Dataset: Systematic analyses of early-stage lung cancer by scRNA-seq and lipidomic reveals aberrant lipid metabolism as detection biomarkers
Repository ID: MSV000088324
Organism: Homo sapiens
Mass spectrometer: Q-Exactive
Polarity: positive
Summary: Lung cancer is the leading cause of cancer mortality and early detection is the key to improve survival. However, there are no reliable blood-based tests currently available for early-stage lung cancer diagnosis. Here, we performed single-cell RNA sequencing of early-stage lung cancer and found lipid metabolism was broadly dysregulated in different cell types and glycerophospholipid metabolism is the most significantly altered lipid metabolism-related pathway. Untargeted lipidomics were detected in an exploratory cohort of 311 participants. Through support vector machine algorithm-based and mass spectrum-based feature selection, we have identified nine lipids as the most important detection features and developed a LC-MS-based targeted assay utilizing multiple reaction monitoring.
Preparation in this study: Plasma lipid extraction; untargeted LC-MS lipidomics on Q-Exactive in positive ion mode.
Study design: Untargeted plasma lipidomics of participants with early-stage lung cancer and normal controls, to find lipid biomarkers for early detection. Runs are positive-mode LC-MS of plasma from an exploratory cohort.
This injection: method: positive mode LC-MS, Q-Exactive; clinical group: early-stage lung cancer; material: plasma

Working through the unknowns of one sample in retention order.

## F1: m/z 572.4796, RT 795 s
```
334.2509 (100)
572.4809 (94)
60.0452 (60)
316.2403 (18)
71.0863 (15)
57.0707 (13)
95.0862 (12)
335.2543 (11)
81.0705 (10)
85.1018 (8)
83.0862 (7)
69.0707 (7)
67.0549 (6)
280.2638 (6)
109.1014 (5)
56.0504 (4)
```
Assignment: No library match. Tentative formulas, best first: C33H67NO4P+, score 0.21; C35H62N3O3+, score 0.09. Low-mass fragments fit 109.1014 C8H13+, 95.0862 C7H11+, 85.1018 C6H13+, 83.0862 C6H11+, 81.0705 C6H9+, 71.0863 C5H11+, 69.0707 C5H9+, 67.0549 C5H7+, 60.0452 C2H6NO+, 57.0707 C4H9+.

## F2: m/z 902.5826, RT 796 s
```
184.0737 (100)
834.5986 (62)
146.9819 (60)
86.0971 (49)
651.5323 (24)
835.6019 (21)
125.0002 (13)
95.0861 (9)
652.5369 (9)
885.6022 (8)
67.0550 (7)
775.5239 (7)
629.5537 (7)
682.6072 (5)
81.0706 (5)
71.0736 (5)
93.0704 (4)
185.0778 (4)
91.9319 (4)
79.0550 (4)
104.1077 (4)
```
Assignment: Ion formula probably C49H86NNaO10P+. Another ion of the same compound would help confirm this. Confidence 0.88.
Fragment ions: 67.0550 = C5H7+; 79.0550 = C6H7+; 81.0706 = C6H9+; 86.0971 = C5H12N+; 93.0704 = C7H9+; 95.0861 = C7H11+; 104.1077 = C5H14NO+; 146.9819 = C2H5NaO4P+

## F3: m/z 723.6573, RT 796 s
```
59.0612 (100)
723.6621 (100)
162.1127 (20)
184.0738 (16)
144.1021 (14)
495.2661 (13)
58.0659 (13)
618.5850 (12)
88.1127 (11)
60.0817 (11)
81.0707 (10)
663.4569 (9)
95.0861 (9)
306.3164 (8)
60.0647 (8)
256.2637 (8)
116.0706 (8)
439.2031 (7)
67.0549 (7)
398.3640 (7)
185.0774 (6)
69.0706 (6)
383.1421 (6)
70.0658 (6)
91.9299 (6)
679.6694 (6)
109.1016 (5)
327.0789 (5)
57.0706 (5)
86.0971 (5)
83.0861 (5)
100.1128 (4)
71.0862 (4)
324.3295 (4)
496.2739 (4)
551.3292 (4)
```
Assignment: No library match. Tentative formulas, best first: C44H87N2O5+, score 0.09. Low-mass fragments fit 116.0706 C5H10NO2+, 109.1016 C8H13+, 95.0861 C7H11+, 88.1127 C5H14N+, 81.0707 C6H9+, 70.0658 C4H8N+, 69.0706 C5H9+, 67.0549 C5H7+, 60.0817 C3H10N+, 59.0612 C2H7N2+, 58.0659 C3H8N+, 57.0706 C4H9+.

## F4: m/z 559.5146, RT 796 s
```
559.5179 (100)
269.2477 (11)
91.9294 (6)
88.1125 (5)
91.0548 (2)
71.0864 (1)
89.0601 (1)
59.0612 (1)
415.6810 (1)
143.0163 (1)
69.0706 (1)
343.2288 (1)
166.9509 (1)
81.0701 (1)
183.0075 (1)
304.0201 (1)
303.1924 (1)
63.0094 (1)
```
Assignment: Ion formula probably C34H68N2NaO2+. Another ion of the same compound would help confirm this. Confidence 0.66.
Fragment ions: 59.0612 = C2H7N2+; 69.0706 = C5H9+; 71.0864 = C5H11+; 81.0701 = C6H9+; 88.1125 = C5H14N+; 91.0548 = C7H7+; 269.2477 = C17H33O2+; 559.5179 = C34H68N2NaO2+ precursor

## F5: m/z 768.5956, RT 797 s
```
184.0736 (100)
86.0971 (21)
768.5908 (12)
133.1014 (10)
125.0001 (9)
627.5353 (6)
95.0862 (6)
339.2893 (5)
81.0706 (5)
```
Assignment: Ion formula probably C44H83NO7P+. Likely class: Glycerophospholipids. Confidence 0.85.
Fragment ions: 81.0706 = C6H9+; 86.0971 = C5H12N+; 95.0862 = C7H11+; 125.0001 = C2H6O4P+; 133.1014 = C10H13+; 339.2893 = C21H39O3+; 627.5353 = C41H71O4+; 768.5908 = C44H83NO7P+ precursor

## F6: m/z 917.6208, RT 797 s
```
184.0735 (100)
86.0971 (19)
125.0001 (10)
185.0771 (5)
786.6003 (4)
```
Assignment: Ion C48H90N2O12P+, likely [M+H]+ of C48H89N2O12P; structure open. Likely class: Glycerophospholipids. Confidence 0.81.
Ranked candidates for C48H89N2O12P [M+H]+: 10% CCCCCC(O)C=CC1C(O)CC(O)C1CC(=O)CCCCC(=O)OC(COC(=O)CCCCCCCCCC=CCCCCCCCCN)COP(=O)([O-])OCC[N+](C)(C)C (in silico); 90% other
Fragment ions: 86.0971 = C5H12N+; 125.0001 = C2H6O4P+; 786.6003 = C44H85NO8P+

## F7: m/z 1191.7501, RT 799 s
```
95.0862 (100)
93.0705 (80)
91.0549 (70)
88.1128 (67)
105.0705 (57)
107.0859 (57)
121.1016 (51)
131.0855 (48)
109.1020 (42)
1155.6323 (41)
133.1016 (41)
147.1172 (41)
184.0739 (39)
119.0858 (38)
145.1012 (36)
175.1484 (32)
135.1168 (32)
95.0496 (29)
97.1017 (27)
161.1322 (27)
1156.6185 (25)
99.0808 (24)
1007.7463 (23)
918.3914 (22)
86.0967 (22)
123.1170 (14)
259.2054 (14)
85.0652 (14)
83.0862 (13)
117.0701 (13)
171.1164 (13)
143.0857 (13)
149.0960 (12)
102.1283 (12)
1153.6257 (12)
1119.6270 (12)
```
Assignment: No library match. No confident formula. Low-mass fragments fit 147.1172 C11H15+, 143.0857 C11H11+, 135.1168 C10H15+, 133.1016 C10H13+, 131.0855 C10H11+, 123.1170 C9H15+, 121.1016 C9H13+, 119.0858 C9H11+, 117.0701 C9H9+, 109.1020 C8H13+, 107.0859 C8H11+, 105.0705 C8H9+, 102.1283 C6H16N+, 97.1017 C7H13+, 95.0862 C7H11+, 93.0705 C7H9+, 91.0549 C7H7+, 88.1128 C5H14N+, 86.0967 C5H12N+, 83.0862 C6H11+.

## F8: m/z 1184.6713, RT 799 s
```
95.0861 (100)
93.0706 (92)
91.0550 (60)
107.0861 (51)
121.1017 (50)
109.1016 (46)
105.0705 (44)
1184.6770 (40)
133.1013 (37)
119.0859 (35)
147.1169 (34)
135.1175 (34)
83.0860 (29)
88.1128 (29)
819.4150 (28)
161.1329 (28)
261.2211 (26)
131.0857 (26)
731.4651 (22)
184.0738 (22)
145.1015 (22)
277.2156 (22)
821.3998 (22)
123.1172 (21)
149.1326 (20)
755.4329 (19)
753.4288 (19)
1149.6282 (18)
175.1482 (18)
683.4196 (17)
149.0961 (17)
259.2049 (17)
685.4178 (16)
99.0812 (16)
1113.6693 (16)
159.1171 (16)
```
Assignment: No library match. No confident formula. Low-mass fragments fit 161.1329 C12H17+, 159.1171 C12H15+, 149.1326 C11H17+, 147.1169 C11H15+, 145.1015 C11H13+, 135.1175 C10H15+, 133.1013 C10H13+, 131.0857 C10H11+, 123.1172 C9H15+, 121.1017 C9H13+, 119.0859 C9H11+, 109.1016 C8H13+, 107.0861 C8H11+, 105.0705 C8H9+, 95.0861 C7H11+, 93.0706 C7H9+, 91.0550 C7H7+, 88.1128 C5H14N+, 83.0860 C6H11+.
